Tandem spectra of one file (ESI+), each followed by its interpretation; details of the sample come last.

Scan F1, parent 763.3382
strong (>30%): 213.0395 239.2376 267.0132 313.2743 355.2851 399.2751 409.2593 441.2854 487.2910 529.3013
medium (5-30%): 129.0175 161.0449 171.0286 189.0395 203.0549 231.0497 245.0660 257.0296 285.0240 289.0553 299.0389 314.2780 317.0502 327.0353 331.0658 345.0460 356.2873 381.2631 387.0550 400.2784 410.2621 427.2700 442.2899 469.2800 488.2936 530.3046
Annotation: [M+H]+ of C35H54O18; a weak lead is CCCCCCCCCCCCCCCC(=O)OCC(COC(=O)C(OC(C)=O)C(OC(C)=O)C(=O)O)OC(=O)C(OC(C)=O)C(OC(C)=O)C(=O)O or something close to it. Class: Carboxylic acids and derivatives. tR 8.5 min.
Peak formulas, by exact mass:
m/z 529.3013 C27H45O10+
m/z 487.2910 C25H43O9+
m/z 469.2800 C25H41O8+
m/z 441.2854 C24H41O7+
m/z 427.2700 C23H39O7+
m/z 409.2593 C23H37O6+
m/z 399.2751 C22H39O6+
m/z 387.0550 C15H15O12+
m/z 381.2631 C22H37O5+
m/z 355.2851 C21H39O4+
m/z 345.0460 C13H13O11+
m/z 331.0658 C13H15O10+
m/z 327.0353 C13H11O10+
m/z 317.0502 C12H13O10+
m/z 313.2743 C19H37O3+
m/z 299.0389 C12H11O9+
m/z 289.0553 C11H13O9+
m/z 285.0240 C11H9O9+
m/z 267.0132 C11H7O8+
m/z 257.0296 C10H9O8+
m/z 245.0660 C10H13O7+
m/z 239.2376 C16H31O+
m/z 231.0497 C9H11O7+
m/z 213.0395 C9H9O6+
m/z 203.0549 C8H11O6+
m/z 189.0395 C7H9O6+
m/z 171.0286 C7H7O5+
m/z 161.0449 C6H9O5+
m/z 129.0175 C5H5O4+
Candidates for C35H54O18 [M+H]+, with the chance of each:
CCCCCCCCCCCCCCCC(=O)OCC(COC(=O)C(OC(C)=O)C(OC(C)=O)C(=O)O)OC(=O)C(OC(C)=O)C(OC(C)=O)C(=O)O 0.56
none of these 0.44

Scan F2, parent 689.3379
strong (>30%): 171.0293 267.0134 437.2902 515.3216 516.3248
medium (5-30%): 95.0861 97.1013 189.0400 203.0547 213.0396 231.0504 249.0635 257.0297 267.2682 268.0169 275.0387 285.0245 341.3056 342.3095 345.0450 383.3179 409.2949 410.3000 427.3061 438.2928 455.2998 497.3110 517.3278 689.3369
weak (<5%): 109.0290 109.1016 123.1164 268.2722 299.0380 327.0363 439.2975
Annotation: Low-mass fragments fit 171.0293 C7H7O5+, 97.1013 C7H13+, 95.0861 C7H11+. tR 8.5 min.

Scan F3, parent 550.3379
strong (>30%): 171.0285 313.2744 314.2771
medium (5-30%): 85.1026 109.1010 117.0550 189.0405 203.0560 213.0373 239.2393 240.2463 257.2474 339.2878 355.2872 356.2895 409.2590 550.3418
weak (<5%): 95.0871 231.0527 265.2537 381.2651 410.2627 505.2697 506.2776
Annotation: Low-mass fragments fit 117.0550 C5H9O3+, 109.1010 C8H13+. tR 8.4 min.

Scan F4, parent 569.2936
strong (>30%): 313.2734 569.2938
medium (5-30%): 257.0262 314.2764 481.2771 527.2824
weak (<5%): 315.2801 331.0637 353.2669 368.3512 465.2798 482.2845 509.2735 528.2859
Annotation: Ion formula probably C27H46NaO11+. tR 8.6 min.
Peak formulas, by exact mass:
m/z 569.2938 C27H46NaO11+ precursor
m/z 527.2824 C25H44NaO10+ (C2H2O lost)
m/z 509.2735 C25H42NaO9+ (C2H4O2 lost)
m/z 481.2771 C24H42NaO8+ (C3H4O3 lost)
m/z 353.2669 C19H38NaO4+
m/z 331.0637 C11H16NaO10+
m/z 313.2734 C19H37O3+
m/z 257.0262 C8H10NaO8+
Candidates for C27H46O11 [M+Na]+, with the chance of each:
CCCCCCCCCCCCCCCC(=O)OCC(O)COC(=O)C(OC(C)=O)C(OC(C)=O)C(=O)O 0.33
CCCCCCCCCCCCCCCC(=O)OCC(CO)OC(=O)C(OC(C)=O)C(OC(C)=O)C(=O)O 0.07
none of these 0.60

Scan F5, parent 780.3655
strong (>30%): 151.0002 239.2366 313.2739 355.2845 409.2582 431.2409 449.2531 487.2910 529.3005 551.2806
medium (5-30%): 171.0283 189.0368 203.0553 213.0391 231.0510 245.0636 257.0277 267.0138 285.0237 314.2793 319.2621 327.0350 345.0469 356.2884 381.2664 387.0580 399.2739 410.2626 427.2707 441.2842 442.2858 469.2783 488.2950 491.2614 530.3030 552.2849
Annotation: Ion formula probably C35H58NO18+. This ion alone may not settle the call. tR 8.4 min.
Peak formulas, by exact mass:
m/z 529.3005 C27H45O10+
m/z 487.2910 C25H43O9+
m/z 469.2783 C25H41O8+
m/z 449.2531 C25H37O7+
m/z 441.2842 C24H41O7+
m/z 427.2707 C23H39O7+
m/z 409.2582 C23H37O6+
m/z 399.2739 C22H39O6+
m/z 381.2664 C25H35NO2+•
m/z 355.2845 C21H39O4+
m/z 345.0469 C13H13O11+
m/z 327.0350 C13H11O10+
m/z 319.2621 C21H35O2+
m/z 313.2739 C19H37O3+
m/z 285.0237 C11H9O9+
m/z 267.0138 C11H7O8+
m/z 239.2366 C16H31O+
m/z 231.0510 C9H11O7+
m/z 213.0391 C9H9O6+
m/z 203.0553 C8H11O6+
m/z 171.0283 C7H7O5+

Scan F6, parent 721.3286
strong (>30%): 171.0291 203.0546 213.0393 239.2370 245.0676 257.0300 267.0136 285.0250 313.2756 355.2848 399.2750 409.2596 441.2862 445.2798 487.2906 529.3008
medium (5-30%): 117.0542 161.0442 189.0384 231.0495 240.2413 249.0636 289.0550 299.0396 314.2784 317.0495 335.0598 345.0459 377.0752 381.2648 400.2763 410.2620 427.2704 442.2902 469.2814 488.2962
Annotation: Ion C33H53O17+, likely [M+H]+ of C33H52O17; structure open. Class: Carboxylic acids and derivatives. tR 8.3 min.
Peak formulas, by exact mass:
m/z 529.3008 C27H45O10+
m/z 487.2906 C25H43O9+
m/z 469.2814 C25H41O8+
m/z 445.2798 C23H41O8+
m/z 441.2862 C24H41O7+
m/z 427.2704 C23H39O7+
m/z 409.2596 C23H37O6+
m/z 399.2750 C22H39O6+
m/z 381.2648 C22H37O5+
m/z 355.2848 C21H39O4+
m/z 345.0459 C13H13O11+
m/z 335.0598 C12H15O11+
m/z 317.0495 C12H13O10+
m/z 299.0396 C12H11O9+
m/z 289.0550 C11H13O9+
m/z 285.0250 C11H9O9+
m/z 267.0136 C11H7O8+
m/z 257.0300 C10H9O8+
m/z 239.2370 C16H31O+
m/z 231.0495 C9H11O7+
m/z 213.0393 C9H9O6+
m/z 203.0546 C8H11O6+
m/z 171.0291 C7H7O5+
m/z 161.0442 C6H9O5+
m/z 117.0542 C5H9O3+

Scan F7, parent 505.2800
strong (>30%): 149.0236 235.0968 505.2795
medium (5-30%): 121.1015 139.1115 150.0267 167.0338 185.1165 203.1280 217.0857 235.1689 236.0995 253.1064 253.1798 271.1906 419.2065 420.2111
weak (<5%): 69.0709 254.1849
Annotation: Ion C28H41O8+, likely [M+H]+ of C28H40O8; structure open. tR 8.4 min.
Peak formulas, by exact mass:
m/z 505.2795 C28H41O8+ precursor
m/z 419.2065 C23H31O7+ (C5H10O lost)
m/z 271.1906 C15H27O4+
m/z 253.1798 C15H25O3+
m/z 253.1064 C13H17O5+
m/z 235.1689 C15H23O2+
m/z 235.0968 C13H15O4+
m/z 217.0857 C13H13O3+
m/z 203.1280 C10H19O4+
m/z 185.1165 C10H17O3+
m/z 167.0338 C8H7O4+
m/z 149.0236 C8H5O3+
m/z 139.1115 C9H15O+
m/z 121.1015 C9H13+
m/z 69.0709 C5H9+
Candidates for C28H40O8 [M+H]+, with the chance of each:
CC1(C)COC(=O)CCCCCCCCC(=O)OCC(C)(C)COC(=O)c2cccc(c2)C(=O)OC1 0.48
none of these 0.52

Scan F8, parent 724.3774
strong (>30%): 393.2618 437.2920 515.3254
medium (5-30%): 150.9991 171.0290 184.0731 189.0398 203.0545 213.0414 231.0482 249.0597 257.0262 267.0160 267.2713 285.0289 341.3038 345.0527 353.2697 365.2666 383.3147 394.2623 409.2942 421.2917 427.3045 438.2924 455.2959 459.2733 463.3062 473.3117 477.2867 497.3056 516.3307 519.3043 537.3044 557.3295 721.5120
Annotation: Unassigned. tR 8.5 min.

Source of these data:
Source given for the study: food metagenome
Acquired on: maXis
Extract: ethanol
Method: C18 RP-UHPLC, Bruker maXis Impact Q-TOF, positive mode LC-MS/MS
Material: food and beverage
Study: Global Foodomics dataset 3500
Tags: food
